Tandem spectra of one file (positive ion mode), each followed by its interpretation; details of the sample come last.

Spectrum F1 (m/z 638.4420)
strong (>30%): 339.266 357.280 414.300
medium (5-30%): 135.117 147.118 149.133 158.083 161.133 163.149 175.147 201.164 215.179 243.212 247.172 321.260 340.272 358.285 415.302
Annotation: C39H60NO6+; most likely C39H59NO6 as [M+H]+. No structure assigned. Observed at 6.3 min.

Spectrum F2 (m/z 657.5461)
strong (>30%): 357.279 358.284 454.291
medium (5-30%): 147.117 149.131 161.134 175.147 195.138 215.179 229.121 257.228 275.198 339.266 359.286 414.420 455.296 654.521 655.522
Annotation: Tentative composition C42H73O5+. This spectrum alone may not be enough to confirm it. Observed at 6.3 min.

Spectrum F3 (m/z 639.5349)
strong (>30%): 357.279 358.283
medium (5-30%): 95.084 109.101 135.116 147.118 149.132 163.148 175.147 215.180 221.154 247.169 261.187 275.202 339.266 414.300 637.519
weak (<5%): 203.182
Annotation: Tentative composition C42H71O4+. Class: Steroids and steroid derivatives. Observed at 6.5 min.
Fragment ions: 109.101: C8H13+; 135.116: C10H15+; 149.132: C11H17+; 163.148: C12H19+; 215.180: C16H23+; 221.154: C14H21O2+; 247.169: C16H23O2+; 357.279: C24H37O2+

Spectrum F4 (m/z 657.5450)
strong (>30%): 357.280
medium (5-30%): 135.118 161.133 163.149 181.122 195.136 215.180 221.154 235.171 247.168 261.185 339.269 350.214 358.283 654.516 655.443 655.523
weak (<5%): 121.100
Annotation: The ion is C42H73O5+. Observed at 6.5 min.

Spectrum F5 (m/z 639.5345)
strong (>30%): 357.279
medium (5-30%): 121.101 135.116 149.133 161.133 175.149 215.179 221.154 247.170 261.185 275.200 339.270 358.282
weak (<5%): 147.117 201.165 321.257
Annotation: Tentative composition C42H71O4+. Class: Steroids and steroid derivatives. Observed at 6.7 min.
Fragment ions: 121.101: C9H13+; 135.116: C10H15+; 147.117: C11H15+; 149.133: C11H17+; 161.133: C12H17+; 175.149: C13H19+; 201.165: C15H21+; 215.179: C16H23+; 221.154: C14H21O2+; 247.170: C16H23O2+; 261.185: C17H25O2+; 275.200: C18H27O2+; 321.257: C24H33+; 357.279: C24H37O2+

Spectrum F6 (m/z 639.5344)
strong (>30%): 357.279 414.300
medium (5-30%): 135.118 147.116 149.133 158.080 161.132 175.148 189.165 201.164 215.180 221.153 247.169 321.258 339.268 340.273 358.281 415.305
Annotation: Tentative composition C42H71O4+. Class: Steroids and steroid derivatives. Observed at 6.8 min.
Fragment ions: 147.116: C11H15+; 149.133: C11H17+; 161.132: C12H17+; 175.148: C13H19+; 201.164: C15H21+; 215.180: C16H23+; 221.153: C14H21O2+; 247.169: C16H23O2+; 321.258: C24H33+; 339.268: C24H35O+; 357.279: C24H37O2+

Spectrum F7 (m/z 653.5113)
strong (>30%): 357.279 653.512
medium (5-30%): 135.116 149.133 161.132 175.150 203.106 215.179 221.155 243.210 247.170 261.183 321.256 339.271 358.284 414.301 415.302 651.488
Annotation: By mass alone: 161.132 C12H17+. Observed at 6.8 min.

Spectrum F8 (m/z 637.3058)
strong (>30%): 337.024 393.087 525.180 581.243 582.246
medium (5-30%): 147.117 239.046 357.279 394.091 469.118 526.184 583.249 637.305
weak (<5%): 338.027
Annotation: Tentative composition C33H51O8P2+. Observed at 6.8 min.
Candidates for C33H50O8P2 [M+H]+, with the chance of each: CC(C)(C)c1ccc(OP2(=O)OCC3(CO2)COP(=O)(Oc2ccc(C(C)(C)C)cc2C(C)(C)C)OC3)c(C(C)(C)C)c1: 0.47; other: 0.53
Fragment ions: 147.117: C11H15+; 239.046: C11H12O4P+; 337.024: C11H15O8P2+; 357.279: C24H37O2+; 393.087: C15H23O8P2+; 469.118: C21H27O8P2+; 525.180: C25H35O8P2+; 581.243: C29H43O8P2+ loss of C4H8; 637.305: precursor

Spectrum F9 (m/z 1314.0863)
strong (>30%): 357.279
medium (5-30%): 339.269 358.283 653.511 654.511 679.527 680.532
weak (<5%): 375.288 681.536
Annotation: Tentatively CCCCCCCCC=CCCCCCCCC(=O)OC1CCC2(C)C(CCC3C2CC(O)C2(C)C(C(C)CCC(=O)O)CCC32)C1 or a related isomer (C42H72O5, [2M+H]+). Class: Steroids and steroid derivatives. This ion alone may not settle the call. Observed at 6.9 min.
Fragment ions: 339.269: C24H35O+; 357.279: C24H37O2+; 375.288: C24H39O3+

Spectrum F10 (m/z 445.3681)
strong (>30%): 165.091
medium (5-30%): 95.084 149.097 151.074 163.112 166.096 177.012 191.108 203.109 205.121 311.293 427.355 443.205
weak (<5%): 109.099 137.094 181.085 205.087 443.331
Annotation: C29H49O3+; most likely C29H48O3 as [M+H]+. No structure assigned. This scan alone may not settle the call. Observed at 7.0 min.
Fragment ions: 149.097: C10H13O+; 163.112: C11H15O+; 165.091: C10H13O2+; 191.108: C12H15O2+; 205.087: C12H13O3+

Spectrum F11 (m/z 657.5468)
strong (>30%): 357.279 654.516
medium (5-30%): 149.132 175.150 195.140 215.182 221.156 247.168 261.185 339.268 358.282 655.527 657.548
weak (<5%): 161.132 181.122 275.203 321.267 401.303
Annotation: Likely CCCCCCCCC=CCCCCCCCC(=O)OC1CCC2(C)C(CCC3C2CC(O)C2(C)C(C(C)CCC(=O)O)CCC32)C1 or a close isomer (C42H72O5, [M+H]+). Class: Steroids and steroid derivatives. Observed at 7.0 min.
Candidates for C42H72O5 [M+H]+, with the chance of each: CCCCCCCCC=CCCCCCCCC(=O)OC1CCC2(C)C(CCC3C2CC(O)C2(C)C(C(C)CCC(=O)O)CCC32)C1: 0.24; CCCCCCCCC=CCCCCCCCC(=O)OC1CCC2(C)C(C1)CC(O)C1C2CCC2(C)C(C(C)CCC(=O)O)CCC12 (in silico): 0.06; CCCCCCCCC=CCCCCCCCC(=O)OC1CC2CC(O)CCC2(C)C2CCC3(C)C(C(C)CCC(=O)O)CCC3C12: 0.06; other: 0.64
Fragment ions: 149.132: C11H17+; 161.132: C12H17+; 181.122: C11H17O2+; 247.168: C16H23O2+; 261.185: C17H25O2+; 339.268: C24H35O+; 357.279: C24H37O2+; 657.548: precursor

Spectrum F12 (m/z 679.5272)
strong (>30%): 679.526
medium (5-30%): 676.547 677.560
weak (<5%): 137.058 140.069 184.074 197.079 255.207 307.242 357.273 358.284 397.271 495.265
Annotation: Tentative composition C42H72NaO5+. This ion alone may not settle the call. Observed at 7.1 min.

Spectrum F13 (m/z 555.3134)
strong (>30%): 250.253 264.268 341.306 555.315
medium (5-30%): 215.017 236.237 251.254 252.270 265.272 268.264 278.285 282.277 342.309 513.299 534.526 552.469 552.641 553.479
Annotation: No confident match or formula. Observed at 7.2 min.

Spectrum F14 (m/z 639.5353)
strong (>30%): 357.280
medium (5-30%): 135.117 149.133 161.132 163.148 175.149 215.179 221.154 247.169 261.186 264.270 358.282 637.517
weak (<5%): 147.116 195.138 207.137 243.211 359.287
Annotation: Tentative composition C42H71O4+. Observed at 7.3 min.

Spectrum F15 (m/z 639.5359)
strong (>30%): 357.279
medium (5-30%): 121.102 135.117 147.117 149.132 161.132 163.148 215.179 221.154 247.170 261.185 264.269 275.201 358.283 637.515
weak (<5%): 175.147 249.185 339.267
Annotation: Tentative composition C42H71O4+. Class: Steroids and steroid derivatives. Observed at 7.3 min.
Fragment ions: 135.117: C10H15+; 147.117: C11H15+; 149.132: C11H17+; 161.132: C12H17+; 163.148: C12H19+; 175.147: C13H19+; 215.179: C16H23+; 221.154: C14H21O2+; 247.170: C16H23O2+; 249.185: C16H25O2+; 261.185: C17H25O2+; 275.201: C18H27O2+; 339.267: C24H35O+; 357.279: C24H37O2+

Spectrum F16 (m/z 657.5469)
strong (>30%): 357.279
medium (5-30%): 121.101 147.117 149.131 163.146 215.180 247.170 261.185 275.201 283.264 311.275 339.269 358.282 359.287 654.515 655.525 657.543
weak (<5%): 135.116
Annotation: Likely CCCCCCCCC=CCCCCCCCC(=O)OC1CCC2(C)C(CCC3C2CC(O)C2(C)C(C(C)CCC(=O)O)CCC32)C1 or a close isomer (C42H72O5, [M+H]+). Class: Steroids and steroid derivatives. Observed at 7.3 min.
Candidates for C42H72O5 [M+H]+, with the chance of each: CCCCCCCCC=CCCCCCCCC(=O)OC1CCC2(C)C(CCC3C2CC(O)C2(C)C(C(C)CCC(=O)O)CCC32)C1: 0.24; CCCCCCCCC=CCCCCCCCC(=O)OC1CCC2(C)C(C1)CC(O)C1C2CCC2(C)C(C(C)CCC(=O)O)CCC12 (in silico): 0.06; CCCCCCCCC=CCCCCCCCC(=O)OC1CC2CC(O)CCC2(C)C2CCC3(C)C(C(C)CCC(=O)O)CCC3C12: 0.06; other: 0.64
Fragment ions: 121.101: C9H13+; 135.116: C10H15+; 147.117: C11H15+; 149.131: C11H17+; 247.170: C16H23O2+; 261.185: C17H25O2+; 275.201: C18H27O2+; 283.264: C18H35O2+; 357.279: C24H37O2+; 657.543: precursor

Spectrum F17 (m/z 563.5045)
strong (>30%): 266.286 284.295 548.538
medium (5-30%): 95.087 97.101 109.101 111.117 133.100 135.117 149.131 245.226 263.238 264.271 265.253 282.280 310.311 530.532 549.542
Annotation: By mass alone: 135.117 C10H15+, 111.117 C8H15+, 109.101 C8H13+, 97.101 C7H13+. Observed at 7.3 min.

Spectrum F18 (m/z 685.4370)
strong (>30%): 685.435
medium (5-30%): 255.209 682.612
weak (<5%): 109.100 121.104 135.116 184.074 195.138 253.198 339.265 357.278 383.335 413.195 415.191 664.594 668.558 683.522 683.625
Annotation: The ion is C42H63NaO4P+. This ion alone may not settle the call. Observed at 7.3 min.

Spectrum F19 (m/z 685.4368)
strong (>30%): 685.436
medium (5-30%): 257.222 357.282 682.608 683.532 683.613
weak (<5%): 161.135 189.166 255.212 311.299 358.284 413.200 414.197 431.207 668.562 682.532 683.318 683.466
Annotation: Tentative composition C42H63NaO4P+. This ion alone may not settle the call. Observed at 7.4 min.

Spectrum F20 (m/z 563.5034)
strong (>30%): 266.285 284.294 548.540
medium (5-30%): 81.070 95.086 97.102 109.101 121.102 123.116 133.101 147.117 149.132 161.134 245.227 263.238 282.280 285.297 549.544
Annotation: The ion is C36H67O4+. This scan alone may not settle the call. Some main peaks are unassigned, so the spectrum may be mixed. Observed at 7.4 min.

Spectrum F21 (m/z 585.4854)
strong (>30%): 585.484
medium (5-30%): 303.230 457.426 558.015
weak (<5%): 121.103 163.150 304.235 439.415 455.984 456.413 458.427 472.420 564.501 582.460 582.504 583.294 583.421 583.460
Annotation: Tentative composition C36H66NaO4+. This ion alone may not settle the call. Observed at 7.4 min.

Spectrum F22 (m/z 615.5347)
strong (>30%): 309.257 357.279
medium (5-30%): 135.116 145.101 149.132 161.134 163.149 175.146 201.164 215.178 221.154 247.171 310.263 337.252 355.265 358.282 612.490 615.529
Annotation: Formula candidates: C40H71O4+ (score 0.82, explains 48%). The first would be C40H70O4 as [M+H]+. Under C40H71O4+: fragments: 357.279 C24H37O2+, 337.252 C24H33O+, 309.257 C23H33+, 221.154 C14H21O2+, 201.164 C15H21+, 163.149 C12H19+, 149.132 C11H17+, 145.101 C11H13+, 135.116 C10H15+. Observed at 7.4 min.

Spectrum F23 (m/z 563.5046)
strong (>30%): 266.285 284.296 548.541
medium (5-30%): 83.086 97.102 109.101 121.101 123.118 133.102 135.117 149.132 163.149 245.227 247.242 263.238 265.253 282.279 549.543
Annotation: Tentative composition C36H67O4+. This scan alone may not settle the call. Observed at 7.4 min.

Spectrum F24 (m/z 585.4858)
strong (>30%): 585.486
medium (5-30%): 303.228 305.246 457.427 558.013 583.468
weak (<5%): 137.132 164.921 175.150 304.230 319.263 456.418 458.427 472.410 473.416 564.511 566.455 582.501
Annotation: Tentative composition C36H66NaO4+. This ion alone may not settle the call. Observed at 7.5 min.

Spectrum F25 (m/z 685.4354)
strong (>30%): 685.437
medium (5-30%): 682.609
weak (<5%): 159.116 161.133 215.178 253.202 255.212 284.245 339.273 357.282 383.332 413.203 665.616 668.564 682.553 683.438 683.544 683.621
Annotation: The ion is C42H63NaO4P+. This ion alone may not settle the call. Observed at 7.5 min.
